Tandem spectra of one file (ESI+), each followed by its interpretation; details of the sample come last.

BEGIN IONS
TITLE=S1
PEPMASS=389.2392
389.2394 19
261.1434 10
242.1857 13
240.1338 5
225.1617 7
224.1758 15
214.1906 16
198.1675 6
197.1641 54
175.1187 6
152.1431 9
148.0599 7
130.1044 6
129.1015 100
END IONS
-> Tentatively Lys-Ile-Glu, CCC(C)C(NC(=O)C(N)CCCCN)C(=O)NC(CCC(=O)O)C(=O)O or a related isomer (C17H32N4O6, [M+H]+). (p = 0.51). Elutes at 1.2 min.
Annotated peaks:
- m/z 129.1015 C6H13N2O+
- m/z 148.0599 C5H10NO4+
- m/z 152.1431 C10H18N+
- m/z 175.1187 C6H15N4O2+
- m/z 197.1641 C11H21N2O+
- m/z 214.1906 C11H24N3O+
- m/z 240.1338 C11H18N3O3+
- m/z 242.1857 C12H24N3O2+
- m/z 261.1434 C11H21N2O5+
- m/z 389.2394 C17H33N4O6+ precursor
Chance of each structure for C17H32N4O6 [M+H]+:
- Lys-Leu-Glu, CC(C)CC(NC(=O)C(N)CCCCN)C(=O)NC(CCC(=O)O)C(=O)O 0.08
- Lys-Ile-Glu, CCC(C)C(NC(=O)C(N)CCCCN)C(=O)NC(CCC(=O)O)C(=O)O 0.06
- something else 0.86

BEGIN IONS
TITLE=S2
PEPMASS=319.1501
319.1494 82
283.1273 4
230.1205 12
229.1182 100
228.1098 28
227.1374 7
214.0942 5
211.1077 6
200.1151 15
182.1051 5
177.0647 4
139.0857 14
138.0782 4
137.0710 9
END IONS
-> Precursor loses C6H12O6 to 139.0857. Fragments with one fitting formula: 139.0857 C7H11N2O+. Candidate ion formulas, none certain: C13H23N2O7+ (score 0.36, explains 74%). Elutes at 1.0 min.

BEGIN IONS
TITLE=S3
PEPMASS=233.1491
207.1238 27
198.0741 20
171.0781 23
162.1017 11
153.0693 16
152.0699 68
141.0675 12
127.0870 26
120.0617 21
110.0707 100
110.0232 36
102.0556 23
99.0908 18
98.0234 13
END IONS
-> Best ion formula, uncertain: C10H21N2O4+. A better scan would help confirm this. Much of the strong signal is not assigned to this ion. Elutes at 1.3 min.

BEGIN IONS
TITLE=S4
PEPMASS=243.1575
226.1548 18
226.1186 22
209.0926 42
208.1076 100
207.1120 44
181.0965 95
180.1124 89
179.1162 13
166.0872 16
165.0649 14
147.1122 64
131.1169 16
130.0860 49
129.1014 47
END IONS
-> No annotation. Elutes at 1.1 min.

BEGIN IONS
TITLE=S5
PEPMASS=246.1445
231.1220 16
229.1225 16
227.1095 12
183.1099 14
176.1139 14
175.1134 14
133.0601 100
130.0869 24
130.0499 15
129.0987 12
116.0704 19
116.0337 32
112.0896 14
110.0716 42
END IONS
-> Best ion formula, uncertain: C10H20N3O4+. (p = 0.84). Elutes at 1.2 min.
Annotated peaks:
- m/z 110.0716 C5H8N3+
- m/z 116.0337 C4H6NO3+
- m/z 116.0704 C5H10NO2+
- m/z 130.0499 C5H8NO3+
- m/z 133.0601 C4H9N2O3+

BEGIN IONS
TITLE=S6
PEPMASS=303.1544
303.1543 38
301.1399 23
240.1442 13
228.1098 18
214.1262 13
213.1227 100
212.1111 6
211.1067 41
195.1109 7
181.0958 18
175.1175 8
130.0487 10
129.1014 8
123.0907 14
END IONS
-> Best ion formula, uncertain: C13H23N2O6+. The call may need more than this one scan. (p = 0.54). Elutes at 1.0 min.
Annotated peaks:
- m/z 123.0907 C7H11N2+
- m/z 129.1014 C6H13N2O+
- m/z 130.0487 C5H8NO3+
- m/z 181.0958 C9H13N2O2+
- m/z 195.1109 C10H15N2O2+
- m/z 211.1067 C10H15N2O3+ (C3H8O3 lost)
- m/z 213.1227 C10H17N2O3+ (C3H6O3 lost)
- m/z 228.1098 C10H16N2O4+•
- m/z 303.1543 C13H23N2O6+ precursor
Chance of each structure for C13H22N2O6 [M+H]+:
- Mycosporine glutaminol, COC1=C(NC(CO)CCC(N)=O)CC(O)(CO)CC1=O 0.28
- Mycosporine-ornithine, COC1=C(NCCCC(N)C(=O)O)CC(O)(CO)CC1=O 0.03
- something else 0.69

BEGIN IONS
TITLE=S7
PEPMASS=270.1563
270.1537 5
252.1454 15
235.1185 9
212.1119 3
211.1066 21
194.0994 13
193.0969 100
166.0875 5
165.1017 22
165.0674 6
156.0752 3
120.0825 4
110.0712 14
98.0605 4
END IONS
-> Likely formula C11H19N5O3 ([M+H]+, ion C11H20N5O3+). (p = 0.75). Elutes at 1.6 min.
Annotated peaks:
- m/z 110.0712 C5H8N3+
- m/z 165.1017 C9H13N2O+
- m/z 193.0969 C10H13N2O2+ (CH7N3O lost)
- m/z 211.1066 C10H15N2O3+ (CH5N3 lost)
- m/z 235.1185 C11H15N4O2+ (H2O + NH3 lost)
- m/z 252.1454 C11H18N5O2+ (H2O lost)
- m/z 270.1537 C11H20N5O3+ precursor

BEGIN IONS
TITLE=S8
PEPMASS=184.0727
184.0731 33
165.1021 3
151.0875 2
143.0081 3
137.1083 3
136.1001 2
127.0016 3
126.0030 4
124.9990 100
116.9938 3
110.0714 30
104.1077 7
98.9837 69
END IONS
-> Precursor loses C3H9N to 124.9990, C2H2O3 to 110.0714. Candidate ion formulas, none certain: C5H15NO4P+ (score 0.25, explains 39%). Elutes at 1.1 min.

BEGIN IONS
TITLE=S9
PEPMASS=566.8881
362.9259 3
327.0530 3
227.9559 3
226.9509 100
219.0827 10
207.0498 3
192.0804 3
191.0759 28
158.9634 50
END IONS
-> Likely inorganic or metal-containing ion. (p = 0.80). Elutes at 1.0 min.

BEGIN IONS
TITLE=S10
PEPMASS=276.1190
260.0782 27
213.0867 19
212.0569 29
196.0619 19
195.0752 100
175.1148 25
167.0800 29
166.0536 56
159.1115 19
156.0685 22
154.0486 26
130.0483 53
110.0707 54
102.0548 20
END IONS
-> Best ion formula, uncertain: C10H18N3O6+. Elutes at 1.5 min.

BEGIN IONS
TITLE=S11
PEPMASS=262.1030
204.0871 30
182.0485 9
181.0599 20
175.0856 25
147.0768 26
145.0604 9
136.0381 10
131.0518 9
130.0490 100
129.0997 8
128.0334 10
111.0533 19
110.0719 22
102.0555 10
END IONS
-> Likely formula C9H15N3O6 ([M+H]+, ion C9H16N3O6+). A better scan would help confirm this. (p = 0.77). Elutes at 1.5 min.
Annotated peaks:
- m/z 102.0555 C4H8NO2+
- m/z 128.0334 C5H6NO3+
- m/z 130.0490 C5H8NO3+
- m/z 136.0381 C7H6NO2+
- m/z 145.0604 C5H9N2O3+
- m/z 181.0599 C8H9N2O3+ (CH7NO3 lost)
Chance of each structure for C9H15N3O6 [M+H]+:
- aspartylglutamine, NC(=O)CCC(NC(=O)C(N)CC(=O)O)C(=O)O 0.21
- gamma-Glutamylasparagine, NC(=O)CC(NC(=O)CCC(N)C(=O)O)C(=O)O 0.08
- Asn-Glu, NC(=O)CC(N)C(=O)NC(CCC(=O)O)C(=O)O 0.05
- something else 0.66

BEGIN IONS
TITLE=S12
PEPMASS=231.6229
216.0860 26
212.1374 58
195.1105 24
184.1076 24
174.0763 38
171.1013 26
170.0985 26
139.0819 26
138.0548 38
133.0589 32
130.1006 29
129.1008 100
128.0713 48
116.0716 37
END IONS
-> Not annotated. Elutes at 1.1 min.

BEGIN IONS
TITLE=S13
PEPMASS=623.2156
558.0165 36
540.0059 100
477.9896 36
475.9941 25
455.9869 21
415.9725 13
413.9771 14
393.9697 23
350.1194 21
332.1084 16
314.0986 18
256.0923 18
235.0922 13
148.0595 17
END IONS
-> Best ion formula, uncertain: C22H35N6O15+. Elutes at 1.5 min.

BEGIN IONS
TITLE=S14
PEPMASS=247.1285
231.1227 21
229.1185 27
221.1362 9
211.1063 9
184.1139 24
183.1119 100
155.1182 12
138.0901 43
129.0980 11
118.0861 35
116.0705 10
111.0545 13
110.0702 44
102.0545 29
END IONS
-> Tentatively H-glu-val-oh, CC(C)C(NC(=O)C(N)CCC(=O)O)C(=O)O or a related isomer (C10H18N2O5, [M+H]+). (p = 0.59). Elutes at 1.3 min.
Annotated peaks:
- m/z 102.0545 C4H8NO2+
- m/z 111.0545 C5H7N2O+
- m/z 116.0705 C5H10NO2+
- m/z 118.0861 C5H12NO2+
- m/z 138.0901 C8H12NO+
- m/z 155.1182 C8H15N2O+ (C2H4O4 lost)
- m/z 183.1119 C9H15N2O2+ (CH2O2 + H2O lost)
- m/z 211.1063 C10H15N2O3+ (2 H2O lost)
Chance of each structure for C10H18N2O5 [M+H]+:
- H-glu-val-oh, CC(C)C(NC(=O)C(N)CCC(=O)O)C(=O)O 0.59
- something else 0.41

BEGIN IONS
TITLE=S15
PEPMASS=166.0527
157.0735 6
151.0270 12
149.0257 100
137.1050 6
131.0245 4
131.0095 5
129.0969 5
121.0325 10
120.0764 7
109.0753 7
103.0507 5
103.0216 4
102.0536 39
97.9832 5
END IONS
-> Best ion formula, uncertain: C5H12NO3S+. The call may need more than this one scan. (p = 0.78). Elutes at 1.1 min.
Annotated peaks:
- m/z 102.0536 C4H8NO2+ (CH4OS lost)
- m/z 103.0216 C4H7OS+ (CH5NO2 lost)
- m/z 149.0257 C5H9O3S+ (NH3 lost)
Chance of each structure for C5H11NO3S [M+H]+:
- Methionine sulfoxide, C[S+]([O-])CCC(N)C(=O)O 0.38
- something else 0.62

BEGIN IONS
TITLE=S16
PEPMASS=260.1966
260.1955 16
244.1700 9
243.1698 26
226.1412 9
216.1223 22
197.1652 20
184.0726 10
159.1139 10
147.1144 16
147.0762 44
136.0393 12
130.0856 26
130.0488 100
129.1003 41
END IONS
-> Likely formula C12H25N3O3 ([M+H]+, ion C12H26N3O3+). (p = 0.75). Elutes at 1.2 min.
Annotated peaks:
- m/z 130.0488 C5H8NO3+
- m/z 130.0856 C6H12NO2+
- m/z 136.0393 C7H6NO2+
- m/z 147.0762 C5H11N2O3+
- m/z 243.1698 C12H23N2O3+ (NH3 lost)
- m/z 260.1955 C12H26N3O3+ precursor

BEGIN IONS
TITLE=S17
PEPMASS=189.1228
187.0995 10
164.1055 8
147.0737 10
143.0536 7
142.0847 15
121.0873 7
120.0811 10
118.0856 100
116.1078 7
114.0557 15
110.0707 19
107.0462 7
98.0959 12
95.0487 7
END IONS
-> Likely formula C8H16N2O3 ([M+H]+, ion C8H17N2O3+). (p = 0.84). Elutes at 1.3 min.
Annotated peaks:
- m/z 95.0487 C6H7O+ (C2H10N2O2 lost)
- m/z 98.0959 C6H12N+ (C2H5NO3 lost)
- m/z 118.0856 C5H12NO2+ (C3H5NO lost)
- m/z 142.0847 C7H12NO2+ (CH5NO lost)

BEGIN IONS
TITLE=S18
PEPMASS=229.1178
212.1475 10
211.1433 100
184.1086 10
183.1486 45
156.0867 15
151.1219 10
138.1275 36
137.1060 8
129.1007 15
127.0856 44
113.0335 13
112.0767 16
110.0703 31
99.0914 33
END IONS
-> Best ion formula, uncertain: C10H17N2O4+. Another ion of the same compound would help confirm this. Much of the strong signal is not assigned to this ion. Elutes at 1.6 min.

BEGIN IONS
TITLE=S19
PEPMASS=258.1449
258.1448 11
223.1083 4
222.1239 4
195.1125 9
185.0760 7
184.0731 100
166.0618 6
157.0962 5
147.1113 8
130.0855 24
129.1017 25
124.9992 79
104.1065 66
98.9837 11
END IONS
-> Precursor loses C5H7NO3 to 129.1017. Fragments with one fitting formula: 157.0962 C7H13N2O2+, 130.0855 C6H12NO2+, 129.1017 C6H13N2O+, 104.1065 C5H14NO+. Commonly read as 104.1065 (choline), though other structures fit. Elutes at 1.1 min.

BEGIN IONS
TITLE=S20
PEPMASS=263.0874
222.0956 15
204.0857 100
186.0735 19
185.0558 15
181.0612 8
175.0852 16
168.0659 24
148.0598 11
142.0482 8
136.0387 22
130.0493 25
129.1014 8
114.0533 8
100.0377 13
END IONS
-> Fragments with one fitting formula: 148.0598 C5H10NO4+, 130.0493 C5H8NO3+. Elutes at 1.4 min.

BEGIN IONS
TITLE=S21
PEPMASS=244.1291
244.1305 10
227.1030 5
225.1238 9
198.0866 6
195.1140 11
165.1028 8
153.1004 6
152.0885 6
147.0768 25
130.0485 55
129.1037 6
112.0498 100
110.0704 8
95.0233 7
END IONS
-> [M+H]+ of C10H17N3O4; probably Pro-Gln, NC(=O)CCC(NC(=O)C1CCCN1)C(=O)O or a near isomer. A better scan would help confirm this. (p = 0.72). Elutes at 1.0 min.
Annotated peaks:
- m/z 95.0233 C4H3N2O+
- m/z 110.0704 C5H8N3+
- m/z 112.0498 C4H6N3O+
- m/z 130.0485 C5H8NO3+
- m/z 198.0866 C8H12N3O3+ (C2H6O lost)
- m/z 244.1305 C10H18N3O4+ precursor
Chance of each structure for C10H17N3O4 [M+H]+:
- Pro-Gln, NC(=O)CCC(NC(=O)C1CCCN1)C(=O)O 0.41
- something else 0.59

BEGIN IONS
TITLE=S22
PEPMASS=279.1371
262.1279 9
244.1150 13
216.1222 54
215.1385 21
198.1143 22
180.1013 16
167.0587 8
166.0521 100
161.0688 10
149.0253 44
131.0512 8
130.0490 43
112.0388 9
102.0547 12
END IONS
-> Candidate ion formulas, none certain: C11H23N2O4S+ (score 0.88, explains 70%). If right, neutral C11H22N2O4S, [M+H]+. Assuming C11H23N2O4S+: assigned ions: 216.1222 C10H18NO4+, 215.1385 C10H19N2O3+, 180.1013 C10H14NO2+, 166.0521 C5H12NO3S+, 130.0490 C5H8NO3+, 112.0388 C5H6NO2+, 102.0547 C4H8NO2+. Elutes at 1.3 min.

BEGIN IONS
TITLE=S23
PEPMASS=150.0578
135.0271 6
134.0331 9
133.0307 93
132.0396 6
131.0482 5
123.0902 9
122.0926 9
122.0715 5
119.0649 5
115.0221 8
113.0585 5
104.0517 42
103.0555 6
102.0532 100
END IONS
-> Ion formula C5H12NO2S+; adduct and structure open. A better scan would help confirm this. (p = 0.98). Elutes at 1.3 min.
Annotated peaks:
- m/z 104.0517 C4H10NS+ (CH2O2 lost)
- m/z 133.0307 C5H9O2S+ (NH3 lost)

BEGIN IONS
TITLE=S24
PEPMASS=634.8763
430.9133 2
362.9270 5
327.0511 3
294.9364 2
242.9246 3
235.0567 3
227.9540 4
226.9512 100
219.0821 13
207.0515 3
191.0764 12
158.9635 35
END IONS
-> Likely inorganic or metal-containing ion. (p = 0.80). Elutes at 1.0 min.

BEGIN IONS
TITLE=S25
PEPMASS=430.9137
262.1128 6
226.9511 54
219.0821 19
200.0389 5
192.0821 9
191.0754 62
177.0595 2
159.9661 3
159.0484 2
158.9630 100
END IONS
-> Likely salt cluster ion: C6O6F9Na4+. (p = 0.95). Elutes at 0.9 min.

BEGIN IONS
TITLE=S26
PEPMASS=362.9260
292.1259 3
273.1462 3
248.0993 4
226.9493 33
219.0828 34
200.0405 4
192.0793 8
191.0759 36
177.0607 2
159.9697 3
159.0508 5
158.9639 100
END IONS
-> Likely salt cluster ion: C5HO6F6Na4+. (p = 0.96). Elutes at 0.9 min.

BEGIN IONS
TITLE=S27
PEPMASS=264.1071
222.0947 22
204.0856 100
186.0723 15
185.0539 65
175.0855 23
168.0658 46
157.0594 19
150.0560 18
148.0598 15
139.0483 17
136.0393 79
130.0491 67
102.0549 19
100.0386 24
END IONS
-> Likely formula C10H17NO7 ([M+H]+, ion C10H18NO7+). A better scan would help confirm this. (p = 0.75). Elutes at 1.4 min.
Annotated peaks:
- m/z 100.0386 C4H6NO2+
- m/z 102.0549 C4H8NO2+
- m/z 130.0491 C5H8NO3+
- m/z 136.0393 C7H6NO2+
- m/z 148.0598 C5H10NO4+
- m/z 204.0856 C8H14NO5+ (C2H4O2 lost)

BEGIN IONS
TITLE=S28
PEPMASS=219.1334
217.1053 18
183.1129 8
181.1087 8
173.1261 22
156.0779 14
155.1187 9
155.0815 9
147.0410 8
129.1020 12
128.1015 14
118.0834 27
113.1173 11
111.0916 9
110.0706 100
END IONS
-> Best ion formula, uncertain: C9H19N2O4+. A better scan would help confirm this. Much of the strong signal is not assigned to this ion. Elutes at 1.3 min.

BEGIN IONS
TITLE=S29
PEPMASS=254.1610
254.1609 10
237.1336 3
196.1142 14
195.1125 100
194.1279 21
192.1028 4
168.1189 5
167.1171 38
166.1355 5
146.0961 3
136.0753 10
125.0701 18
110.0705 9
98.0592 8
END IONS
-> Tentatively Verpacamide A, NC(N)=NCCCC1NC(=O)C2CCCN2C1=O or a related isomer (C11H19N5O2, [M+H]+). Class: Carboxylic acids and derivatives. (p = 0.57). Elutes at 1.3 min.
Annotated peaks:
- m/z 98.0592 C5H8NO+
- m/z 110.0705 C5H8N3+
- m/z 125.0701 C6H9N2O+
- m/z 136.0753 C8H10NO+
- m/z 167.1171 C9H15N2O+ (C2H5N3O lost)
- m/z 194.1279 C10H16N3O+ (CH4N2O lost)
- m/z 195.1125 C10H15N2O2+ (CH5N3 lost)
- m/z 254.1609 C11H20N5O2+ precursor
Chance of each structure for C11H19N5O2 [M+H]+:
- Verpacamide A, NC(N)=NCCCC1NC(=O)C2CCCN2C1=O 0.57
- something else 0.43

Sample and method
Acquired on: maXis
Preparation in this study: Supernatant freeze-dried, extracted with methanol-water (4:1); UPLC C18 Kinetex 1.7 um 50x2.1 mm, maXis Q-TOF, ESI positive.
Time: day 7
Extract: methanol-water (4:1)
Medium: BHI broth, anaerobic
Run type: medium control
Project: C.acnes and S.aureus BHI coculture
Tags: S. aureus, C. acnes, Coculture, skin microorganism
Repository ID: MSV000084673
